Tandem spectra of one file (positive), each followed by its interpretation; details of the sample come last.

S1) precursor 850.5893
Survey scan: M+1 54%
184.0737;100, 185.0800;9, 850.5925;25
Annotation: C48H85NO9P+; most likely C48H84NO9P as [M+H]+. No structure assigned. Class: Glycerophospholipids. A better scan would help confirm this. Elutes at 185 s. Collision energy 20.

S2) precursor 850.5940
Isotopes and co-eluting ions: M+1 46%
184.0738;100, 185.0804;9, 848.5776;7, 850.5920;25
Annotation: Probably PC 40:6;O, C48H84NO9P, as [M+H]+. Elutes at 184 s. Collision energy 20.
Peaks: 850.5920: precursor; 185.0804: C9H13O4+

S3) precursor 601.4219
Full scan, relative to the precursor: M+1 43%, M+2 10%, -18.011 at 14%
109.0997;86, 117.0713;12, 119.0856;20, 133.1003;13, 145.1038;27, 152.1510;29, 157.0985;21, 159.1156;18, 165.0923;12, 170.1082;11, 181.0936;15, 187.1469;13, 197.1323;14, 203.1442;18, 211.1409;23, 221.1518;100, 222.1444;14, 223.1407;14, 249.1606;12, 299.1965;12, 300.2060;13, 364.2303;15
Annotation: The ion is C40H57O4+. Class: Prenol lipids. A better scan would help confirm this. Elutes at 189 s. Collision energy 20.
Peaks: 221.1518: C14H21O2+; 203.1442: C14H19O+; 197.1323: C15H17+; 187.1469: C14H19+; 165.0923: C10H13O2+; 159.1156: C12H15+; 133.1003: C10H13+; 119.0856: C9H11+; 117.0713: C9H9+; 109.0997: C8H13+

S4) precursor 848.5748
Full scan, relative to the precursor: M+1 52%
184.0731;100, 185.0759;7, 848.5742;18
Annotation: Probably PC 40:7;O, C48H82NO9P, as [M+H]+. Elutes at 182 s. Collision energy 20.
Peaks: 848.5742: precursor; 184.0731: C5H15NO4P+

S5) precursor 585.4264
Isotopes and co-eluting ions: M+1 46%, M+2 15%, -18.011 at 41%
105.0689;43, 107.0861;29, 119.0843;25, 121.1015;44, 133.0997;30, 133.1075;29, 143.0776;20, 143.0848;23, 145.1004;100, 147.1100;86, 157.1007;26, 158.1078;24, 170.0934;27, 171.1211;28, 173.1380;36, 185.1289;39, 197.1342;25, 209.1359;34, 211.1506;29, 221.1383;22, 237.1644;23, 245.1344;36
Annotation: Ion formula probably C40H57O3+. Much of the strong signal is not assigned to this ion. Elutes at 184 s. Collision energy 20.

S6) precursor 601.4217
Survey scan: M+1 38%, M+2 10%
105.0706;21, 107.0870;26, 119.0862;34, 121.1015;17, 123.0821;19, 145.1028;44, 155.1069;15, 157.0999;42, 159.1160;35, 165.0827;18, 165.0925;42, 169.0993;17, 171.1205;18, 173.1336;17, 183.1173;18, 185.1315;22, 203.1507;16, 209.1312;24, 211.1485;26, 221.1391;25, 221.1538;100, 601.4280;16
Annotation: Ion formula probably C40H57O4+. Class: Prenol lipids. Elutes at 184 s. Collision energy 20.
Peaks: 601.4280: precursor; 221.1538: C14H21O2+; 211.1485: C16H19+; 209.1312: C16H17+; 185.1315: C14H17+; 183.1173: C14H15+; 173.1336: C13H17+; 169.0993: C13H13+; 165.0925: C10H13O2+; 159.1160: C12H15+; 157.0999: C12H13+; 155.1069: C9H15O2+; 145.1028: C11H13+; 123.0821: C8H11O+; 119.0862: C9H11+; 107.0870: C8H11+; 105.0706: C8H9+

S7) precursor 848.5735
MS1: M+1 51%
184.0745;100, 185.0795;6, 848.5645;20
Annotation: Ion formula probably C46H84NNaO9P+. Class: Glycerophospholipids. This ion alone may not settle the call. Elutes at 189 s. Collision energy 20.

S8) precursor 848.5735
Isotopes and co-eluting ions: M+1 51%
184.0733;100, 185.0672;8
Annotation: Ion formula probably C46H84NNaO9P+. Class: Glycerophospholipids. This ion alone may not settle the call. Elutes at 188 s. Collision energy 20.

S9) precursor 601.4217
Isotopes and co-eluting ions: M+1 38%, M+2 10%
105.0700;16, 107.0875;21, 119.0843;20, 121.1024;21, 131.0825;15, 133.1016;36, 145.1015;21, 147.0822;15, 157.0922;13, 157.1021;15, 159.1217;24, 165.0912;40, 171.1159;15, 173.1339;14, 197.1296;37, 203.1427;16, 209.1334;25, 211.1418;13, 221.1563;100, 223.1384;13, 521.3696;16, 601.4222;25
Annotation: Ion formula probably C40H57O4+. Elutes at 184 s. Collision energy 20.
Peaks: 601.4222: precursor; 209.1334: C16H17+; 203.1427: C14H19O+; 173.1339: C13H17+; 171.1159: C13H15+; 165.0912: C10H13O2+; 157.1021: C12H13+; 147.0822: C10H11O+; 145.1015: C11H13+; 133.1016: C10H13+; 119.0843: C9H11+; 105.0700: C8H9+

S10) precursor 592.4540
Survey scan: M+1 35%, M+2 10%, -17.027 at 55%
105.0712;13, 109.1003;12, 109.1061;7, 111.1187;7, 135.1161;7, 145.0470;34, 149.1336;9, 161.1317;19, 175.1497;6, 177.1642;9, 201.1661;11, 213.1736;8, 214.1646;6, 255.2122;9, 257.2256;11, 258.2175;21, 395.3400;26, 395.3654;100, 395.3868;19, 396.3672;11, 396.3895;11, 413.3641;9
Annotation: Ion formula probably C35H62NO6+. Elutes at 190 s. Collision energy 20.
Peaks: 413.3641: C25H49O4+ (loss of C10H13NO2); 395.3868: C26H51O2+ (loss of C9H11NO4); 395.3654: C29H47+ (loss of C6H15NO6); 257.2256: C19H29+; 255.2122: C19H27+; 201.1661: C15H21+; 177.1642: C13H21+; 175.1497: C13H19+; 161.1317: C12H17+; 149.1336: C11H17+; 135.1161: C10H15+; 111.1187: C8H15+; 109.1003: C8H13+; 105.0712: C8H9+

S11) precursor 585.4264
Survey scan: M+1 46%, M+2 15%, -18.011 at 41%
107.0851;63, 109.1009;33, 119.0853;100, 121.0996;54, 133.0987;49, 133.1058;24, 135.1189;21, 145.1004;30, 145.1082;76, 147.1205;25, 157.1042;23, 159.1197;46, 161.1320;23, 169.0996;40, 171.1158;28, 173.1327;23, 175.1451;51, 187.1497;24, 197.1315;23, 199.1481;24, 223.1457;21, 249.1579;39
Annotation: Ion formula probably C40H57O3+. Class: Prenol lipids. Elutes at 185 s. Collision energy 20.
Peaks: 223.1457: C17H19+; 199.1481: C15H19+; 197.1315: C15H17+; 187.1497: C14H19+; 173.1327: C13H17+; 171.1158: C13H15+; 169.0996: C13H13+; 161.1320: C12H17+; 145.1004: C11H13+; 119.0853: C9H11+; 109.1009: C8H13+; 107.0851: C8H11+
Candidates for C40H56O3 [M+H]+, with the chance of each: Antheraxanthin, CC(C=CC=C(C)C=CC1=C(C)CC(O)CC1(C)C)=CC=CC=C(C)C=CC=C(C)C=CC12OC1(C)CC(O)CC2(C)C 12%; Flavoxanthin, CC(C=CC=C(C)C=CC1C(C)=CC(O)CC1(C)C)=CC=CC=C(C)C=CC=C(C)C1C=C2C(C)(C)CC(O)CC2(C)O1 9%; Lutein 5,6-epoxide, CC(C=CC=C(C)C=CC1C(C)=CC(O)CC1(C)C)=CC=CC=C(C)C=CC=C(C)C=CC12OC1(C)CC(O)CC2(C)C 6%; not listed 73%

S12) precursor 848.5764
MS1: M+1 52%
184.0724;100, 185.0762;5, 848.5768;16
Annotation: C48H83NO9P+; most likely C48H82NO9P as [M+H]+. No structure assigned. Elutes at 183 s. Collision energy 20.
Peaks: 848.5768: precursor; 184.0724: C5H15NO4P+

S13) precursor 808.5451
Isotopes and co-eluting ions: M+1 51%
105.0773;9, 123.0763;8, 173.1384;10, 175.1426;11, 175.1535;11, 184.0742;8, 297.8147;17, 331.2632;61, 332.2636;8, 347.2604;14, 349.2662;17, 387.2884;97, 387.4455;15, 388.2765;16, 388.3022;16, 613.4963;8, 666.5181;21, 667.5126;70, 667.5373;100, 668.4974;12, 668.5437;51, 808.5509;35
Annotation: Ion formula probably C45H79NO9P+. A better scan would help confirm this. Elutes at 187 s. Collision energy 20.

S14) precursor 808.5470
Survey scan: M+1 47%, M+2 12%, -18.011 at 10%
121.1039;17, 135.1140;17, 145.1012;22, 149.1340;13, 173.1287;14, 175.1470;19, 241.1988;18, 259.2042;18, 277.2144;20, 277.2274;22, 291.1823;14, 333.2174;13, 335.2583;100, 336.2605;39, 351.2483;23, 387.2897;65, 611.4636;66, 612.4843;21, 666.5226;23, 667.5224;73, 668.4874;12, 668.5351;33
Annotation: Probably PE 40:6;O, C45H78NO9P, as [M+H]+. A better scan would help confirm this. Elutes at 188 s. Collision energy 20.
Peaks: 668.5351: C39H75NO5P+ (loss of C6H4O4); 666.5226: C39H73NO5P+ (loss of C6H6O4); 387.2897: C25H39O3+; 335.2583: C21H35O3+; 333.2174: C17H34O4P+; 291.1823: C14H27O6+; 277.2144: C18H29O2+; 259.2042: C18H27O+; 175.1470: C13H19+; 149.1340: C11H17+; 145.1012: C11H13+

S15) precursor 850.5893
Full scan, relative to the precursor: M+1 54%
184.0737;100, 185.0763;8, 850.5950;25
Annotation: C48H85NO9P+; most likely C48H84NO9P as [M+H]+. No structure assigned. Class: Glycerophospholipids. Elutes at 186 s. Collision energy 20.

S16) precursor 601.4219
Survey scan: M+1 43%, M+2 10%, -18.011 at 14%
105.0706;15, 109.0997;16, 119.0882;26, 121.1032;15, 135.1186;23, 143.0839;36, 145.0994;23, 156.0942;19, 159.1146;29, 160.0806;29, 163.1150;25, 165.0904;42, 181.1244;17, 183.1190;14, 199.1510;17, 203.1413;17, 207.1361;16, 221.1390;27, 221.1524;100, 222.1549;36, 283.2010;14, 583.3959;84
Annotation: The ion is C40H57O4+. A better scan would help confirm this. Much of the strong signal is not assigned to this ion. Elutes at 188 s. Collision energy 20.

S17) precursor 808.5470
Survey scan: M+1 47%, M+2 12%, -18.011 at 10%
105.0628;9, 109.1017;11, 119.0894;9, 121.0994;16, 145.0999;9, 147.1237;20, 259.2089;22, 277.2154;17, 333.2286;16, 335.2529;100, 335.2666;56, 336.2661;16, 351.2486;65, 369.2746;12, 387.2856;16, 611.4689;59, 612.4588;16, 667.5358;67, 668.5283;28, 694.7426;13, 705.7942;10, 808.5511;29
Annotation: Probably PE 40:6;O, C45H78NO9P, as [M+H]+. A better scan would help confirm this. Elutes at 189 s. Collision energy 20.
Peaks: 808.5511: precursor; 667.5358: C43H71O5+ (loss of C2H8NO4P); 333.2286: C17H33O6+; 277.2154: C18H29O2+; 145.0999: C11H13+; 109.1017: C8H13+

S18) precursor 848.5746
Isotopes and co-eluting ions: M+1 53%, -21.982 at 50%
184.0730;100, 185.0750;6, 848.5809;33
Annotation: Ion formula probably C46H84NNaO9P+. Class: Glycerophospholipids. This ion alone may not settle the call. Elutes at 190 s. Collision energy 20.

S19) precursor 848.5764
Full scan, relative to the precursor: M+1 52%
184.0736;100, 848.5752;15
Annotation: Probably PC 40:7;O, C48H82NO9P, as [M+H]+. Elutes at 183 s. Collision energy 20.
Peaks: 848.5752: precursor; 184.0736: C5H15NO4P+

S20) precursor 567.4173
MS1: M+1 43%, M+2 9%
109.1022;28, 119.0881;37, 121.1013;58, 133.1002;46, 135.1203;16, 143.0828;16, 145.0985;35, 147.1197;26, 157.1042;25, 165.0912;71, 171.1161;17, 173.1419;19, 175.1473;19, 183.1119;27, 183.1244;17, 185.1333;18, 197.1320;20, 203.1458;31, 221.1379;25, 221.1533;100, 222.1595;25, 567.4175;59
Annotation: Ion formula probably C40H55O2+. Class: Prenol lipids. Elutes at 187 s. Collision energy 20.
Peaks: 567.4175: precursor; 221.1533: C14H21O2+; 197.1320: C15H17+; 185.1333: C14H17+; 175.1473: C13H19+; 171.1161: C13H15+; 165.0912: C10H13O2+; 133.1002: C10H13+; 109.1022: C8H13+

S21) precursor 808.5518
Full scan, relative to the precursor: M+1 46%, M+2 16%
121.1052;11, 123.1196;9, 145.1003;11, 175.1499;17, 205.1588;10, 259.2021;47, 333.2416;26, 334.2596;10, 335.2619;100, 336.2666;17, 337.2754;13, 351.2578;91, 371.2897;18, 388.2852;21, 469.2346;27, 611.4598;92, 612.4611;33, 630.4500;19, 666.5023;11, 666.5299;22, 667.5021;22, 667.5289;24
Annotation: Probably PE 40:6;O, C45H78NO9P, as [M+H]+. A better scan would help confirm this. Elutes at 190 s. Collision energy 20.
Peaks: 667.5289: C43H71O5+ (loss of C2H8NO4P); 630.4500: C34H65NO7P+ (loss of C11H14O2); 469.2346: C24H38O7P+; 388.2852: C24H38NO3+; 337.2754: C21H37O3+; 334.2596: C17H36NO5+; 333.2416: C21H33O3+; 205.1588: C14H21O+; 175.1499: C13H19+; 145.1003: C11H13+

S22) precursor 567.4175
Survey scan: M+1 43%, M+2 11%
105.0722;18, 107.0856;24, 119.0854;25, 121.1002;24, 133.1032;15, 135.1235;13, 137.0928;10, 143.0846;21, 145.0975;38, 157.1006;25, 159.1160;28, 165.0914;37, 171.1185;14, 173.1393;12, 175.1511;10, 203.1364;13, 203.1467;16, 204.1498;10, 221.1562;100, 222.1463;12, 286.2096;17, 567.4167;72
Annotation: Ion formula probably C40H55O2+. Elutes at 189 s. Collision energy 20.

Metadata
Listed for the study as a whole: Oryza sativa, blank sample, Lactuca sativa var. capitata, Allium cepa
Acquired on: Waters Xevo G2 Q-Tof
This injection: tissue: leaf, stem; cultivar: Kyoshizuku; growth med: soil (promix and vermiculite); organism: Cucumis sativus
Data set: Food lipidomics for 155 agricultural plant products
